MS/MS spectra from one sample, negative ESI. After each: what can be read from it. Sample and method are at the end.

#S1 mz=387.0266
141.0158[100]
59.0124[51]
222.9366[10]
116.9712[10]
Probably not a sample metabolite as such: salt cluster ion, C10H15O10Na4-. Elutes at 23 s.

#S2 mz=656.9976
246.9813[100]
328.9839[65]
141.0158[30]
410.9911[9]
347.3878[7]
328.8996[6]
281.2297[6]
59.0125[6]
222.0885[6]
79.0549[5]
Small ions: 79.0549 C6H7-. Ranked ion formulas (unconfirmed): C14H19N4O22P2- (score 0.73, explains 87%). Elutes at 22 s.

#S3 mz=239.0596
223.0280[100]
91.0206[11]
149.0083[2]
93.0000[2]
Ranked ion formulas (unconfirmed): C11H12ClN2O2- (score 0.19, explains 74%). Elutes at 31 s.

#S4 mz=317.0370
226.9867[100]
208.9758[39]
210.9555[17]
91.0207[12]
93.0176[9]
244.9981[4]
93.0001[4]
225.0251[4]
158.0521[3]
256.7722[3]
Likely inorganic or metal-containing ion. Elutes at 120 s.

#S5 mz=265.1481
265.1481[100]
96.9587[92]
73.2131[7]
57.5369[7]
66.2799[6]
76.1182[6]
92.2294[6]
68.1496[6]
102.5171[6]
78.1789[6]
Ion formula probably C12H25O4S-. A better scan would help confirm this. Elutes at 111 s.

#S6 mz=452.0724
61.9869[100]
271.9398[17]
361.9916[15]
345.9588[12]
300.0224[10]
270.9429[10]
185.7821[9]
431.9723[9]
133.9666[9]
Likely inorganic or metal-containing ion. A better scan would help confirm this. Elutes at 142 s.

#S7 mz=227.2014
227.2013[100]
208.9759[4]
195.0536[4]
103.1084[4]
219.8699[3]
Ion formula probably C14H27O2-. Elutes at 126 s.

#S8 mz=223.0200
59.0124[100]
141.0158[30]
Probably not a sample metabolite as such: salt cluster ion, C6H9O6Na2-. Elutes at 22 s.

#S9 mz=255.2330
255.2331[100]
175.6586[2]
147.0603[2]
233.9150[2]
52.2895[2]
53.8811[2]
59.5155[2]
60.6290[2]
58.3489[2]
Ion formula probably C16H31O2-. A better scan would help confirm this. Elutes at 97 s.

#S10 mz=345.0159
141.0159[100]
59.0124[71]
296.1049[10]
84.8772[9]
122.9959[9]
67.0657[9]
Probably not a sample metabolite as such: salt cluster ion, C8H13O9Na4-. A better scan would help confirm this. Elutes at 27 s.

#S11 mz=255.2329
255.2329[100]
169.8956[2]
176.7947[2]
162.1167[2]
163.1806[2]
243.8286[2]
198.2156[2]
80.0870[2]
Ion formula probably C16H31O2-. Elutes at 138 s.

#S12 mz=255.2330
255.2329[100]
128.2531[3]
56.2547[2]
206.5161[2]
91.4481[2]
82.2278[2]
The ion is C16H31O2-. A better scan would help confirm this. Elutes at 39 s.

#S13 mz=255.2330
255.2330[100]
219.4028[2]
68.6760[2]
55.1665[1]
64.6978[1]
Ion formula probably C16H31O2-. A better scan would help confirm this. Elutes at 130 s.

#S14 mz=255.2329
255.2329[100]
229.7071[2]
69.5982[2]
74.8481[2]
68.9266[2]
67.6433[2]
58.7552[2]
Ion formula probably C16H31O2-. A better scan would help confirm this. Elutes at 72 s.

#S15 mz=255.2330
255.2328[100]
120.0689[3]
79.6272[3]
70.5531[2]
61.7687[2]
The ion is C16H31O2-. A better scan would help confirm this. Elutes at 47 s.

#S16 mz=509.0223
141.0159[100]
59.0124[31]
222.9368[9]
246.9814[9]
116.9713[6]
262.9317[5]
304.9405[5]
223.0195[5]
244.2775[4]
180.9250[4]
Probably not a sample metabolite as such: salt cluster ion, C12H19O13Na6-. Elutes at 22 s.

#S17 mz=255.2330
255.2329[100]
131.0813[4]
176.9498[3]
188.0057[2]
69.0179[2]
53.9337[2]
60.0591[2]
Ion formula probably C16H31O2-. Elutes at 31 s.

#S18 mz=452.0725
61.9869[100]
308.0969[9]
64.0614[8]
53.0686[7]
Likely inorganic or metal-containing ion. A better scan would help confirm this. Elutes at 121 s.

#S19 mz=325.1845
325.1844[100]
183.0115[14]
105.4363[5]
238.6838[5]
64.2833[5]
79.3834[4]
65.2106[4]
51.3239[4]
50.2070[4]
The ion is C18H29O3S-. A better scan would help confirm this. Elutes at 130 s.

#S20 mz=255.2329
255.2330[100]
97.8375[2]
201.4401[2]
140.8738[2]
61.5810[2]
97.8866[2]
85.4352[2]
Ion formula probably C16H31O2-. A better scan would help confirm this. Elutes at 121 s.

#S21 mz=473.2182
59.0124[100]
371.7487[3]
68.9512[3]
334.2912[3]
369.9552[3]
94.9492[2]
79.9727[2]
Ion formula probably C26H33O8-. Elutes at 86 s.

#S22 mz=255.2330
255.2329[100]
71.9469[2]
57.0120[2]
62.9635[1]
The ion is C16H31O2-. Elutes at 105 s.

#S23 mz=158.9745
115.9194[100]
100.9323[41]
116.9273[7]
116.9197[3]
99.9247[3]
Likely inorganic or metal-containing ion. Elutes at 142 s.

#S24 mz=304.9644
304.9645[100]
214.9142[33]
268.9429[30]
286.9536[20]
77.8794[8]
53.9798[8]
Likely inorganic or metal-containing ion. Elutes at 142 s.

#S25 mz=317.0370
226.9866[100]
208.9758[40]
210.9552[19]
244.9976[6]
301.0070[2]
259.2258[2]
Likely inorganic or metal-containing ion. Elutes at 141 s.

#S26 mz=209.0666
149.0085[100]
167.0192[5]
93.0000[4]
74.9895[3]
Ranked ion formulas (unconfirmed): C6H8F3N4O- (score 0.68, explains 69%). The first would be C6H9F3N4O as [M-H]-. Elutes at 135 s.

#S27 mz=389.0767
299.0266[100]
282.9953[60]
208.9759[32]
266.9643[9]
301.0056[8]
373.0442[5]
Ranked ion formulas (unconfirmed): C13H17N4O8S- (score 0.23, explains 77%). Elutes at 144 s.

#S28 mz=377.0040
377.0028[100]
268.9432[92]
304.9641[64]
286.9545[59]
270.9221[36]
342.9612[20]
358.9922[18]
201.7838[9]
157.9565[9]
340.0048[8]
Likely inorganic or metal-containing ion. Elutes at 141 s.

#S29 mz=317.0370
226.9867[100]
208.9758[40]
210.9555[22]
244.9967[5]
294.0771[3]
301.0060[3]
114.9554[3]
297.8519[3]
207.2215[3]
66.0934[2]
Likely inorganic or metal-containing ion. Elutes at 83 s.

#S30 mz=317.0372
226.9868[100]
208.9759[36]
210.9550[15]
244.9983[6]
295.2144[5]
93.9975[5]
Likely inorganic or metal-containing ion. Elutes at 62 s.

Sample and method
Sample origin: Homo sapiens
Instrument: Thermo Scientific Q Exactive Orbitrap
Material: cerebrospinal fluid
Method: lipidomics negative mode
Treatment: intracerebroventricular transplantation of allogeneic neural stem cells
Time: run-in start (before transplantation)
Clinical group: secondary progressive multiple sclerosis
Sample metadata: time group: START
Title: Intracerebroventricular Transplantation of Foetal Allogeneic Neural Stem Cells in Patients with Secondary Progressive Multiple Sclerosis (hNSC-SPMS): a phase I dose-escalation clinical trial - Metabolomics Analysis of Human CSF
